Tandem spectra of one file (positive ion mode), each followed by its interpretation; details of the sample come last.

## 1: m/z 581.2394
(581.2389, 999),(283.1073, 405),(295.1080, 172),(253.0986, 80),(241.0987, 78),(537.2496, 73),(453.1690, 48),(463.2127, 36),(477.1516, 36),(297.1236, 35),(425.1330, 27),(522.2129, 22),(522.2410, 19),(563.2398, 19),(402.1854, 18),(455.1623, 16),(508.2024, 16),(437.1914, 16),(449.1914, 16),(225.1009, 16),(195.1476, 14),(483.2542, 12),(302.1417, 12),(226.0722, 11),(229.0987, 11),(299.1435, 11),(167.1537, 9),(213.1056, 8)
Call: Ion formula probably C33H33N4O6+. (p = 0.56). It comes off at 0.6 min.
Peaks:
581.2389 C33H33N4O6+ precursor
537.2496 C32H33N4O4+ (loss of CO2)
522.2410 C32H32N3O4+ (loss of CHNO2)
402.1854 C29H24NO+ (loss of C4H9N3O5)
297.1236 C17H17N2O3+
295.1080 C17H15N2O3+
283.1073 C16H15N2O3+
253.0986 C15H13N2O2+

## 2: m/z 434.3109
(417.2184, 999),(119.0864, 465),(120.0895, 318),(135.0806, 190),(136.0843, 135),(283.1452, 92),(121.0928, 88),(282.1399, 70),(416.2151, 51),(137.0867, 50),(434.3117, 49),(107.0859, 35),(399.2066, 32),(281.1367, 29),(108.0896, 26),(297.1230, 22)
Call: Small ions: 135.0806 C9H11O+, 119.0864 C9H11+. It comes off at 0.6 min.

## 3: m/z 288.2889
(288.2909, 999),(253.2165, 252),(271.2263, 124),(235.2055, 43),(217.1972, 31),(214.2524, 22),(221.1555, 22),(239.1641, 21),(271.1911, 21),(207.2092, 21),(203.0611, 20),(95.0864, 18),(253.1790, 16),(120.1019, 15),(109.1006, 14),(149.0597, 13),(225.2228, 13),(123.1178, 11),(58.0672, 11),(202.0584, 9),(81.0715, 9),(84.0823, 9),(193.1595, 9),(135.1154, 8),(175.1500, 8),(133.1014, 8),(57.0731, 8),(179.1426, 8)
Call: Ion formula probably C17H38NO2+. It comes off at 0.7 min.

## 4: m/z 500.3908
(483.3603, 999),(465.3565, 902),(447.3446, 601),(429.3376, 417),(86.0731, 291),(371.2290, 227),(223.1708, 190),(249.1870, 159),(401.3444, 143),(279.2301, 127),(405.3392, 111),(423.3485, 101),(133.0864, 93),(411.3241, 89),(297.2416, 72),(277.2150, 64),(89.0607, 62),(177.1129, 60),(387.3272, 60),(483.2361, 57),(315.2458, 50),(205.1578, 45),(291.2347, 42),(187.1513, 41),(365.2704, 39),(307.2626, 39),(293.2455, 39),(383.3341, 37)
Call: Small ions: 133.0864 C6H13O3+, 89.0607 C4H9O2+. It comes off at 0.7 min.

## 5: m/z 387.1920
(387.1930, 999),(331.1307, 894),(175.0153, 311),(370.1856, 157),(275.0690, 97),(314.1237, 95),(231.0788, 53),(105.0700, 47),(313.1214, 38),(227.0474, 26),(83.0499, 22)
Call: Ion formula probably C21H27N2O5+. Another ion of the same compound would help confirm this. (p = 0.61). It comes off at 0.7 min.
Peaks:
387.1930 C21H27N2O5+ precursor
331.1307 C17H19N2O5+ (loss of C4H8)
105.0700 C8H9+

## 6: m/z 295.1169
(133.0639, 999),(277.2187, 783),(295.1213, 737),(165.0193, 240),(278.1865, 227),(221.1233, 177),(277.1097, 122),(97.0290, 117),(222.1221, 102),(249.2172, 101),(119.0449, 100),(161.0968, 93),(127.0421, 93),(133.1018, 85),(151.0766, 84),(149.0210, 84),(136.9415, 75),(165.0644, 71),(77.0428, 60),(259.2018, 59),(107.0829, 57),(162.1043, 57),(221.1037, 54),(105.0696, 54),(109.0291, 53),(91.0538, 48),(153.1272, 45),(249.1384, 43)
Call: Precursor loses C6H10O5 to 133.0639. Small ions: 133.1018 C10H13+, 109.0291 C6H5O2+, 105.0696 C8H9+, 97.0290 C5H5O2+. It comes off at 0.8 min.

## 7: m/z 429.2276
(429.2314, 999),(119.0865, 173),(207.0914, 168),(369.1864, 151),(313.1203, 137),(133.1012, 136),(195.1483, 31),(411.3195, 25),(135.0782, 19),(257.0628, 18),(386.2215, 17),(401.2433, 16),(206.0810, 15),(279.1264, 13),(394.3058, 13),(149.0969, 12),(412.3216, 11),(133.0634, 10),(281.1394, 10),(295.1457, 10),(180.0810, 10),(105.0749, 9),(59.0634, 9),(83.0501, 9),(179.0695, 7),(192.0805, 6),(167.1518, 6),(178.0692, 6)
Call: Small ions: 149.0969 C10H13O+, 133.1012 C10H13+, 119.0865 C9H11+. Ranked ion formulas (unconfirmed): C26H29N4O2+, score 0.23. It comes off at 0.8 min.

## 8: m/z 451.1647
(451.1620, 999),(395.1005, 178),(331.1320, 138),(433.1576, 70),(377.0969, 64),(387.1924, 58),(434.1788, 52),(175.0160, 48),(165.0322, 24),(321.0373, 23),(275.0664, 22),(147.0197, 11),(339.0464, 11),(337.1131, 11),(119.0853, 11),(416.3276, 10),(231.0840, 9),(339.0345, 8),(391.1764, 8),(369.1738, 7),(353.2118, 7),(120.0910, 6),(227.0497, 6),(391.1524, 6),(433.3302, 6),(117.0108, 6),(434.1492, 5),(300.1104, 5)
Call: Precursor loses C4H8 to 395.1005. Small ions: 119.0853 C9H11+. It comes off at 0.8 min.

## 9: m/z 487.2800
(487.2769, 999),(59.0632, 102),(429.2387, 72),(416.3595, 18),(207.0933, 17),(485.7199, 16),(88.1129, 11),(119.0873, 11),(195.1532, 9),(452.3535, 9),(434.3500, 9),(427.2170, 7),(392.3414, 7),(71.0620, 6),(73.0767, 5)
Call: Small ions: 88.1129 C5H14N+, 73.0767 C3H9N2+. It comes off at 0.8 min.

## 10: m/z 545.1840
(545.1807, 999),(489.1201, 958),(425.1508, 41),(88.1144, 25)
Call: Precursor loses C4H8 to 489.1201. Ranked ion formulas (unconfirmed): C32H30KN2O4+, score 0.15. It comes off at 0.9 min.

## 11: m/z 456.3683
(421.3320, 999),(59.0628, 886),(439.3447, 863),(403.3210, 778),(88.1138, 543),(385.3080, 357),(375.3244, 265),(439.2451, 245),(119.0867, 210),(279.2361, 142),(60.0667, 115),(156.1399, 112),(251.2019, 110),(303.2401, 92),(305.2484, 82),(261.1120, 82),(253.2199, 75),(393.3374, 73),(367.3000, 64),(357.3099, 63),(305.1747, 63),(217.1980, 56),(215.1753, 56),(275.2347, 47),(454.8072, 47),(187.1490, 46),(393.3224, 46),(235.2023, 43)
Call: Ion formula probably C26H50NO5+. It comes off at 0.9 min.

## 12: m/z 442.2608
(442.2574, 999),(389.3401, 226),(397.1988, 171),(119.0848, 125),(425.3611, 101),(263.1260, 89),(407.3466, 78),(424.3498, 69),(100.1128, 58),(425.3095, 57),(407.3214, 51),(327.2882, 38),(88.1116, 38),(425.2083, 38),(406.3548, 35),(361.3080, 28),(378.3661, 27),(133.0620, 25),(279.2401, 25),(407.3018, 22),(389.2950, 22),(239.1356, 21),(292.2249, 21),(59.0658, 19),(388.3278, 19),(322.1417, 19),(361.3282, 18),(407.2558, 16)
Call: Small ions: 119.0848 C9H11+, 100.1128 C6H14N+, 88.1116 C5H14N+. It comes off at 1.0 min.

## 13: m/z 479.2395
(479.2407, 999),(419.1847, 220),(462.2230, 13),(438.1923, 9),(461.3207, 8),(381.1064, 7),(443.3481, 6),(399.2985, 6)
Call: Ranked ion formulas (unconfirmed): C22H40O9P+, score 0.21. It comes off at 1.0 min.

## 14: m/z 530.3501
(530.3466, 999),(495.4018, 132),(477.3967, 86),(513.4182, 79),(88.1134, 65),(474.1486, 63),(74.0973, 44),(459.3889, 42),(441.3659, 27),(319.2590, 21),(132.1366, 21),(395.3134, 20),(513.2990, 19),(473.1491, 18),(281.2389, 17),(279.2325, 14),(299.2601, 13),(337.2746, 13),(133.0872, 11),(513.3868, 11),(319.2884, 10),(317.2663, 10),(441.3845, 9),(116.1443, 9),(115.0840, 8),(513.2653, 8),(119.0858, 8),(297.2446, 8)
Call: Small ions: 119.0858 C9H11+, 116.1443 C7H18N+, 74.0973 C4H12N+. It comes off at 1.0 min.

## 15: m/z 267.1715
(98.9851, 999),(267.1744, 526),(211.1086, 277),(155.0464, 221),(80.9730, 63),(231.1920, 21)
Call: Precursor loses C4H8 to 211.1086. Ranked ion formulas (unconfirmed): C12H28O4P+, score 0.67; C17H24NaO+, score 0.09. Top candidate: [M+H]+ of C12H27O4P. If C12H28O4P+: fragments: 211.1086 C8H20O4P+, 155.0464 C4H12O4P+, 98.9851 H4O4P+, 80.9730 H2O3P+. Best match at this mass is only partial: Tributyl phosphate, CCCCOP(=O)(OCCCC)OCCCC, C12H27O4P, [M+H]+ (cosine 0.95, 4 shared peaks). It comes off at 1.1 min.

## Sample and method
Sample origin: Homo sapiens
Sample: neuropathy: present; clinical group: pre-diabetic; method: reversed-phase LC-MS positive mode QTOF; material: plasma
Study: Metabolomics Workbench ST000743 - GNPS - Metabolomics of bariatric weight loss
